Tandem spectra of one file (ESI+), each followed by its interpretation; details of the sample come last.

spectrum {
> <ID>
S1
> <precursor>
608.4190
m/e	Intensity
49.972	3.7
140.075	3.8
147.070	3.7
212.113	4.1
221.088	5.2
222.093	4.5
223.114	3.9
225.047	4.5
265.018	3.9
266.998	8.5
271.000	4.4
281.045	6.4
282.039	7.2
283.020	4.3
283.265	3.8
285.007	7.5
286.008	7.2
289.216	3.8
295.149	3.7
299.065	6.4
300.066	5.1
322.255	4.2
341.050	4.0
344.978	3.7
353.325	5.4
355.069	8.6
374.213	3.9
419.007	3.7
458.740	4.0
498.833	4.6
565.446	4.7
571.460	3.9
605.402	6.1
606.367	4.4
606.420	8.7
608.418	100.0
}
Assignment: Likely siloxane background ion. This scan alone may not settle the call. Confidence 0.91. Eluted at 8.8 min.

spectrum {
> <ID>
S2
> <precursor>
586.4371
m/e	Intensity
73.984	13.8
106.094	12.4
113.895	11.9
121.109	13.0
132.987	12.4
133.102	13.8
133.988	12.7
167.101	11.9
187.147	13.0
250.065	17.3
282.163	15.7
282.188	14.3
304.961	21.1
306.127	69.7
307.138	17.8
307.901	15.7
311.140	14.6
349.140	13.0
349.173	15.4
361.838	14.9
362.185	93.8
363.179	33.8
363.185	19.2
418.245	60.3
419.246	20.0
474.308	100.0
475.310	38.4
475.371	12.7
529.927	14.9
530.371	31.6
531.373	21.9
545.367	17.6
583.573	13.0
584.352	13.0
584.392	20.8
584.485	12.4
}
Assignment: Best ion formula, uncertain: C36H61NO3P+. This scan alone may not settle the call. Eluted at 8.8 min.

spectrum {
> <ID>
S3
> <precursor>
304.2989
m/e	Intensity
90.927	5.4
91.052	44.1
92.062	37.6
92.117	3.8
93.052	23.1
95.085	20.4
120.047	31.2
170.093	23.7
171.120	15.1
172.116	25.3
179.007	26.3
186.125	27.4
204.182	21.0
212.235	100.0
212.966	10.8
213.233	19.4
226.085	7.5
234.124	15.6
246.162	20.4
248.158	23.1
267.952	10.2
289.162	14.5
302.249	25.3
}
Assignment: Likely Benzododecinium, CCCCCCCCCCCC[N+](C)(C)Cc1ccccc1 or a close isomer (C21H38N, [M]+). Some main peaks are unassigned, so the spectrum may be mixed. Eluted at 8.8 min.

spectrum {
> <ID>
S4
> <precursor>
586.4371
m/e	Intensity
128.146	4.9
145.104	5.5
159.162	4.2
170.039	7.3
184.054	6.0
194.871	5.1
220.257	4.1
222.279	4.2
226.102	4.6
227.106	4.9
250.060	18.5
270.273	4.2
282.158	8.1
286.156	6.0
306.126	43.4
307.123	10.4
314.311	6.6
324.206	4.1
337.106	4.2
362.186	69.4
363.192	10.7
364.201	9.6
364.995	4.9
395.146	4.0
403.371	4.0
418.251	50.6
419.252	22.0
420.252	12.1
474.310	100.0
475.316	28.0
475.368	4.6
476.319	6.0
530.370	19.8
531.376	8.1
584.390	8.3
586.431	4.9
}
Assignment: Ion C36H61NO3P+, likely [M+H]+ of C36H60NO3P; structure open. Class: Benzene and substituted derivatives. Confidence 0.79. Eluted at 8.8 min.
Ranked candidates for C36H60NO3P [M+H]+: CCCCN(CCCC)P(=O)(Oc1ccc(C(C)(C)C)cc1C(C)(C)C)Oc1ccc(C(C)(C)C)cc1C(C)(C)C (in silico): 0.11; CC(C)(C)c1cc(C(C)(C)C)c(OP(N)(=O)Oc2c(C(C)(C)C)cc(C(C)(C)C)cc2C(C)(C)C)c(C(C)(C)C)c1 (in silico): 0.03; not listed: 0.86
Peak formulas, by exact mass: 250.060 C12H13NO3P+; 362.186 C20H29NO3P+; 364.201 C20H31NO3P+; 418.251 C24H37NO3P+ (C12H24 lost); 474.310 C28H45NO3P+ (C8H16 lost); 530.370 C32H53NO3P+ (C4H8 lost); 586.431 C36H61NO3P+ (precursor)

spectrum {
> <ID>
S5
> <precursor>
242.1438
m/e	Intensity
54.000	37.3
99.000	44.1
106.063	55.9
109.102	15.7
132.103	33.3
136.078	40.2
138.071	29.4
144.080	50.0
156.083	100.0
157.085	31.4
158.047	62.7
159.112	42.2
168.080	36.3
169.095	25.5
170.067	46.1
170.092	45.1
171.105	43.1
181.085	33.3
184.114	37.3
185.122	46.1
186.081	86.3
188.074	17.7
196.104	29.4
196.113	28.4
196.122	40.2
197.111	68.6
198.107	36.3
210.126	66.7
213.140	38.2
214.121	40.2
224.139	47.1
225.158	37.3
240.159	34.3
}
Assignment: Best ion formula, uncertain: C10H20N5S+. Eluted at 8.8 min.

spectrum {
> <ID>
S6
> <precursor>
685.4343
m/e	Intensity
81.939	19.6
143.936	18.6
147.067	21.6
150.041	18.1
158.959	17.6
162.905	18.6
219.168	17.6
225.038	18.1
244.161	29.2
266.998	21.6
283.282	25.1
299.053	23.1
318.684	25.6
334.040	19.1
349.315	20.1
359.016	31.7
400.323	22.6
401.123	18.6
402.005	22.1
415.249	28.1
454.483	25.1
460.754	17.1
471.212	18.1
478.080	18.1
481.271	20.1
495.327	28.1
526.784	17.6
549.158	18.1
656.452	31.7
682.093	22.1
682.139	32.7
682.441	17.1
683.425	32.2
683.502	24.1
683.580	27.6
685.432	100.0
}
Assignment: Composition C42H63NaO4P+; not identified further. This ion alone may not settle the call. Some main peaks are unassigned, so the spectrum may be mixed. Eluted at 8.9 min.

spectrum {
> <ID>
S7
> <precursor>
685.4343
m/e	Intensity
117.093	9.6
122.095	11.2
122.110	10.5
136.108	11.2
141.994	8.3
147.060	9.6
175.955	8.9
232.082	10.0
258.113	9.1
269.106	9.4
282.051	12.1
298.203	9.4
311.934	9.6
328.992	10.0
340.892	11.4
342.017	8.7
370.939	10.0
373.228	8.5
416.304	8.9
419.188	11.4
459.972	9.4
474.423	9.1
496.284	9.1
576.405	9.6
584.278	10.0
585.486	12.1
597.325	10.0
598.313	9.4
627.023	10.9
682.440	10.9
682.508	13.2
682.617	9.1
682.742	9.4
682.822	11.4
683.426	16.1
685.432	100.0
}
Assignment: Best ion formula, uncertain: C42H63NaO4P+. This ion alone may not settle the call. Some main peaks are unassigned, so the spectrum may be mixed. Eluted at 9.0 min.

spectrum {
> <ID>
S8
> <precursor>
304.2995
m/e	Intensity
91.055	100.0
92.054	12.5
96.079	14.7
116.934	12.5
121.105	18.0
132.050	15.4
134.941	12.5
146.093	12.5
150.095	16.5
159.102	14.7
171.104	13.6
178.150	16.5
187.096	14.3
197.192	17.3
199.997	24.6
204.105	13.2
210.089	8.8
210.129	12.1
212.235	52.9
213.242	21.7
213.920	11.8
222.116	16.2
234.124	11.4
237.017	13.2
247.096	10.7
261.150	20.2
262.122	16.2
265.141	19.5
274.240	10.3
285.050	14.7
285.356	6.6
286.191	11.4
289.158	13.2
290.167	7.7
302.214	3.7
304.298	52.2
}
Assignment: [M]+ of C21H38N; a weak lead is Benzododecinium, CCCCCCCCCCCC[N+](C)(C)Cc1ccccc1 or something close to it. Some main peaks are unassigned, so the spectrum may be mixed. Eluted at 9.1 min.

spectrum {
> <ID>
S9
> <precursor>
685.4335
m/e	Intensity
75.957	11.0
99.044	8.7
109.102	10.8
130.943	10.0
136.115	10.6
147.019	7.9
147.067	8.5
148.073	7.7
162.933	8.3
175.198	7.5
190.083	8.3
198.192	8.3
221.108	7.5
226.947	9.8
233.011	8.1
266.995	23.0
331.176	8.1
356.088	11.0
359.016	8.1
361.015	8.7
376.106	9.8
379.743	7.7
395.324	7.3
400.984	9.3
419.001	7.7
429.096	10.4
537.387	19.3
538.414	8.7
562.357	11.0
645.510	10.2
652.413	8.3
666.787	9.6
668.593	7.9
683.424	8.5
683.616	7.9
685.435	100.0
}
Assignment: Composition C42H63NaO4P+; not identified further. This ion alone may not settle the call. Eluted at 9.1 min.

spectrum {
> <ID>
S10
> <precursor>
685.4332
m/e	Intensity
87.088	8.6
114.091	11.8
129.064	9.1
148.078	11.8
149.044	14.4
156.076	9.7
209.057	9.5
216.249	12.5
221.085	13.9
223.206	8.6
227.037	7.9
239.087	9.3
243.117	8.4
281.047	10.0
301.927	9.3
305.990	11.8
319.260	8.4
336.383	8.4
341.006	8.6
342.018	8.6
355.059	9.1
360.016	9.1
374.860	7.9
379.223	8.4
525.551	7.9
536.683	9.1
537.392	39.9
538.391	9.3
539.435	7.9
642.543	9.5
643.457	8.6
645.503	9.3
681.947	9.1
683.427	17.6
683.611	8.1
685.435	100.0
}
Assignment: Best ion formula, uncertain: C42H63NaO4P+. This ion alone may not settle the call. Eluted at 9.1 min.

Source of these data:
Mass spectrometer: maXis
Preparation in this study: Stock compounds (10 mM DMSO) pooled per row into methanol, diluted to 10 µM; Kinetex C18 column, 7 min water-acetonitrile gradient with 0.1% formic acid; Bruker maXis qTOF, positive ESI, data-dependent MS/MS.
Run type: standard
Extract: methanol
Dose: 10 µM
Project: NIH Pharmacologically Active Library
Repository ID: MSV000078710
